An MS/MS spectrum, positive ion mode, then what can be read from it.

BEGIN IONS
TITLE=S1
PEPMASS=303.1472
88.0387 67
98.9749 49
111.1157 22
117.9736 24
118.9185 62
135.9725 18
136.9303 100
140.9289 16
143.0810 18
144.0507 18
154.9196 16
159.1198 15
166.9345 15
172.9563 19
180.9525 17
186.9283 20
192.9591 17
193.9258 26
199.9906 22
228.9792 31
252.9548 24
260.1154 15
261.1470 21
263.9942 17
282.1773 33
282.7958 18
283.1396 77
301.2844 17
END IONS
Losses from the precursor: HF to 283.1396. No formula scored well. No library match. Observed at 9.3 min.

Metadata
Organism: Mus musculus
Instrument: maXis
Preparation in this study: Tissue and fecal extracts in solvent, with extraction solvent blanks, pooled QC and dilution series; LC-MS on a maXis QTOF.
Data set: CalTech murine model autism study
Keywords: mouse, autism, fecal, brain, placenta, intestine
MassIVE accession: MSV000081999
